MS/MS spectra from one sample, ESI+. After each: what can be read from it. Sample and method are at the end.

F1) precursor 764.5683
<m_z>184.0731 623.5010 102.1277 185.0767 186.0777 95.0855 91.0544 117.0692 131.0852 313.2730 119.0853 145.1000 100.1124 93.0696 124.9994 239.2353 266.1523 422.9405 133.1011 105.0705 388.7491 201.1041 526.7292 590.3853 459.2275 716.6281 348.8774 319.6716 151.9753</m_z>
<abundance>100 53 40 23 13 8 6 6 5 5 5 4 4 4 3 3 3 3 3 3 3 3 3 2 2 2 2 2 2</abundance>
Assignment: Fragments with one fitting formula: 131.0852 C10H11+, 117.0692 C9H9+, 102.1277 C6H16N+, 95.0855 C7H11+, 91.0544 C7H7+. No confident formula. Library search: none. Elutes at 79.4 min.

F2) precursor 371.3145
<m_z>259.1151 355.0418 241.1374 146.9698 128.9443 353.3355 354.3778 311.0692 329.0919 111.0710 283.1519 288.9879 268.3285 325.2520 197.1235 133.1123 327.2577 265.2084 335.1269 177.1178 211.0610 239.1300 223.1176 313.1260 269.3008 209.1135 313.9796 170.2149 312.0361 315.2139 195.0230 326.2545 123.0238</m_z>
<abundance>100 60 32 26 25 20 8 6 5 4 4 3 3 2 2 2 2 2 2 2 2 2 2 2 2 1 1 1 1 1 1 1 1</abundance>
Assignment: Composition C22H43O4+; not identified further. A better scan would help confirm this. Some main peaks are unassigned, so the spectrum may be mixed. Elutes at 79.6 min.

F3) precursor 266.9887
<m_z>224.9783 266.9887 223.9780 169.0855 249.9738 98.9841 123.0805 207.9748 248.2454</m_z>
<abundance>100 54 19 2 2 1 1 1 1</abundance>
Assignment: Reads as inorganic or metal-containing ion. Estimated probability 0.80. Elutes at 79.3 min.

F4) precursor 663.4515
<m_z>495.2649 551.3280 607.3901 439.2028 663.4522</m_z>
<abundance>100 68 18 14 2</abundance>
<ion>"C30H40O4P+" "C34H48O4P+" "C38H56O4P+" "C26H32O4P+" "C42H64O4P+ precursor"</ion>
Assignment: Likely Tris(2,4-di-tert-butylphenyl)phosphate, CC(C)(C)c1ccc(OP(=O)(Oc2ccc(C(C)(C)C)cc2C(C)(C)C)Oc2ccc(C(C)(C)C)cc2C(C)(C)C)c(C(C)(C)C)c1 (C42H63O4P, [M+H]+). Likely class: Organic phosphoric acids and derivatives. Estimated probability 0.80. Elutes at 79.5 min.
Chance of each structure for C42H63O4P [M+H]+: Tris(2,4-di-tert-butylphenyl)phosphate, CC(C)(C)c1ccc(OP(=O)(Oc2ccc(C(C)(C)C)cc2C(C)(C)C)Oc2ccc(C(C)(C)C)cc2C(C)(C)C)c(C(C)(C)C)c1: 0.80; tris(3,5-ditert-butylphenyl) phosphate, CC(C)(C)c1cc(OP(=O)(Oc2cc(C(C)(C)C)cc(C(C)(C)C)c2)Oc2cc(C(C)(C)C)cc(C(C)(C)C)c2)cc(C(C)(C)C)c1: 0.04; not listed: 0.16

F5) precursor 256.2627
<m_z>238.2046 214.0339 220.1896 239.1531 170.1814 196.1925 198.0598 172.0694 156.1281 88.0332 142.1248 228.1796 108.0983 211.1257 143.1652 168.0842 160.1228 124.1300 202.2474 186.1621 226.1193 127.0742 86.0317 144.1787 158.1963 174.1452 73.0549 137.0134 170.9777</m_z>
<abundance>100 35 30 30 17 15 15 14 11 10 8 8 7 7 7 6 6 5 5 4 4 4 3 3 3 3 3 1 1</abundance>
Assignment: Best ion formula, uncertain: C16H34NO+. Some main peaks are unassigned, so the spectrum may be mixed. Elutes at 79.7 min.

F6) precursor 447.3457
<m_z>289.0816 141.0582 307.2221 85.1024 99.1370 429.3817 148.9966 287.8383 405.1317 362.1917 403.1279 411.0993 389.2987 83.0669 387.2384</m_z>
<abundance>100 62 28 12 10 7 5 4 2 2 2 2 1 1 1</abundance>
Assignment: Best ion formula, uncertain: C28H47O4+. A better scan would help confirm this. Some main peaks are unassigned, so the spectrum may be mixed. Elutes at 79.8 min.

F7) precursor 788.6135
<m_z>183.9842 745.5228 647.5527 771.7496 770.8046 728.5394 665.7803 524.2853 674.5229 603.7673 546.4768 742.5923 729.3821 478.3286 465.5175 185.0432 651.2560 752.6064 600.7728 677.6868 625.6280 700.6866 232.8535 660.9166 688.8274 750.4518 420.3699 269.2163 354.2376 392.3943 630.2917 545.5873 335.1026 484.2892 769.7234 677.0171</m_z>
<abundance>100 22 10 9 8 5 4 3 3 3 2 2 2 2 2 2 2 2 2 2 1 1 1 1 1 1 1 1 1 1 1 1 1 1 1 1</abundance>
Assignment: Best ion formula, uncertain: C44H87NO8P+. Elutes at 79.3 min.

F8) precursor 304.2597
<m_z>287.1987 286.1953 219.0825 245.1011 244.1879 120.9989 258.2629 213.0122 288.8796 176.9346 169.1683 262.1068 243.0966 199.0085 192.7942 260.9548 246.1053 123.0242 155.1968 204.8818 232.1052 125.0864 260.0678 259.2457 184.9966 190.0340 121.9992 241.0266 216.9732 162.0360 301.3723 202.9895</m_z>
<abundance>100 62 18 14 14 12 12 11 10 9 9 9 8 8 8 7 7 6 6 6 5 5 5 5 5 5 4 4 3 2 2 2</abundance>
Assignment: Composition C18H35NNaO+; not identified further. Another ion of the same compound would help confirm this. Some main peaks are unassigned, so the spectrum may be mixed. Elutes at 79.6 min.

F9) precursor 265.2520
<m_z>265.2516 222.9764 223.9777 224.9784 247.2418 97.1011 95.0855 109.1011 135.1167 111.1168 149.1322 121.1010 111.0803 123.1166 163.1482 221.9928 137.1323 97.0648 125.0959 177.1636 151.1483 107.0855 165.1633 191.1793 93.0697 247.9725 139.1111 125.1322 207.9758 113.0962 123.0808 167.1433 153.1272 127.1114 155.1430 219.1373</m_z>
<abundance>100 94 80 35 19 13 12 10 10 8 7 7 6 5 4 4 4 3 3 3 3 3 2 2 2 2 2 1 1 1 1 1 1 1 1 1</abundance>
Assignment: Composition C18H33O+; not identified further. Elutes at 79.4 min.

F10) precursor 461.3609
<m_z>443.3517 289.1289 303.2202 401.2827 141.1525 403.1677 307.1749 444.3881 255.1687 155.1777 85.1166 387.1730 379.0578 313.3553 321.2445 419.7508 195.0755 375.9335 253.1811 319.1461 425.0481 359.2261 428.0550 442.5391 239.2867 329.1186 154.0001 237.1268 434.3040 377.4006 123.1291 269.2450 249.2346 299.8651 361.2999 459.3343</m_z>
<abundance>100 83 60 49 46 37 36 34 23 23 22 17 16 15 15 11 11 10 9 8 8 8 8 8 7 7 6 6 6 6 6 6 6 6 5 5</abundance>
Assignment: Best ion formula, uncertain: C29H49O4+. Some main peaks are unassigned, so the spectrum may be mixed. Elutes at 79.7 min.

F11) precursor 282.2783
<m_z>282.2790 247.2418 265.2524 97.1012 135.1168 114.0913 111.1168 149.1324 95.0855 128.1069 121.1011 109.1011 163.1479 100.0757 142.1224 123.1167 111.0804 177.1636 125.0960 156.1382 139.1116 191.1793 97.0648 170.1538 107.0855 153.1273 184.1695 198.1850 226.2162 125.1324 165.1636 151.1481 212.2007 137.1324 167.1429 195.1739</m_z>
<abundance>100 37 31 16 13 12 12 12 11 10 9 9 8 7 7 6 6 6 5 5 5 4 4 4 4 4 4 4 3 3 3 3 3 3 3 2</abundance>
<ion>"C18H36NO+ precursor" "C18H31+" "C18H33O+" "C7H13+" "C10H15+" "C6H12NO+" "C8H15+" "C11H17+" "C7H11+" "C7H14NO+" "C9H13+" "C8H13+" "" "C5H10NO+" "C8H16NO+" "C9H15+" "C7H11O+" "" "C8H13O+" "C9H18NO+" "C9H15O+" "" "C6H9O+" "C10H20NO+" "C8H11+" "C10H17O+" "C11H22NO+" "C12H24NO+" "C14H28NO+" "C9H17+" "C12H21+" "C11H19+" "C13H26NO+" "C10H17+" "C11H19O+" "C13H23O+"</ion>
Assignment: A weak lead: FA 18:1 amide, C18H35NO, [M+H]+. Estimated probability 0.50. Elutes at 79.8 min.

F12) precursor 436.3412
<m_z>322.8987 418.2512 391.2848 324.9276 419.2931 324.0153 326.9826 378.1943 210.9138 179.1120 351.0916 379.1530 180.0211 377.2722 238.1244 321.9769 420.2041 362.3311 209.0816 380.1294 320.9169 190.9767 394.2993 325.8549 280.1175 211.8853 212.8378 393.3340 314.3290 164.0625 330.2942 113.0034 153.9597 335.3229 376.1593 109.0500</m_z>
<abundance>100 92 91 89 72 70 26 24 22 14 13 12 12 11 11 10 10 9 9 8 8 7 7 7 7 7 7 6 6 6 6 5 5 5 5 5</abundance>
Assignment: Best ion formula, uncertain: C26H46NO4+. Some main peaks are unassigned, so the spectrum may be mixed. Elutes at 79.4 min.

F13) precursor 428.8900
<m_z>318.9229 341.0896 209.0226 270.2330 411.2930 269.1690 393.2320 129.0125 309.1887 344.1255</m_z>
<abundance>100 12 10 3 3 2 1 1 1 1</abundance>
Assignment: Best ion formula, uncertain: C9H16Cl6O4P+. A better scan would help confirm this. Elutes at 79.3 min.

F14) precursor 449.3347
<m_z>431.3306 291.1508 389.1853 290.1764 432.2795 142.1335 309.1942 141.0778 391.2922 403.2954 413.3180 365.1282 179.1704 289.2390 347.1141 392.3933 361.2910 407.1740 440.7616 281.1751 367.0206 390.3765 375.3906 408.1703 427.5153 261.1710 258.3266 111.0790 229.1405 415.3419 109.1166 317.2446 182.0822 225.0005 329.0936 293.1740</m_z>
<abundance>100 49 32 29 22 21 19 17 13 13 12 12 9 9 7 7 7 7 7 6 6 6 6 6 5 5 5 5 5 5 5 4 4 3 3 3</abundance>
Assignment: Mass differences fit C2H6O to 403.2954. Fragments with one fitting formula: 142.1335 C7H16N3+. No confident formula. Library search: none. Elutes at 79.4 min.

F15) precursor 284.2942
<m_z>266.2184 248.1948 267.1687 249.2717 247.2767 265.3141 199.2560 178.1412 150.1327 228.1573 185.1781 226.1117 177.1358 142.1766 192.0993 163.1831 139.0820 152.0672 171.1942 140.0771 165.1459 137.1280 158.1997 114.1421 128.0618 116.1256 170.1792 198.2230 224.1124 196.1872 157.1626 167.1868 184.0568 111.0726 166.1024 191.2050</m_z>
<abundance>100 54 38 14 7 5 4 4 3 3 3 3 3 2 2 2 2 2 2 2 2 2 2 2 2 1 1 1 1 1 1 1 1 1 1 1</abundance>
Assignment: Best ion formula, uncertain: C18H38NO+. A better scan would help confirm this. Elutes at 79.8 min.

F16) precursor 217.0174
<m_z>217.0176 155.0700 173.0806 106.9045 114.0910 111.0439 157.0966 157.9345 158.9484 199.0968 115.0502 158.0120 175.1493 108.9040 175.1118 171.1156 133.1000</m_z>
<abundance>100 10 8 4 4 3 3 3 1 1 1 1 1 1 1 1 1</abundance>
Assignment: Fragments with one fitting formula: 111.0439 C6H7O2+. No confident formula. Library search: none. Elutes at 79.7 min.

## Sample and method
Sample origin: Mus musculus
Mass spectrometer: LTQ Orbitrap Velos
Sample metadata: method: LC-MS/MS lipidomics, positive mode, C18 150 mm; treatment: wild-type West Nile virus; time: 1 days; strain: C57BL/6J; material: brain cortex; extract: MPLEx chloroform/methanol, lipid phase
Study: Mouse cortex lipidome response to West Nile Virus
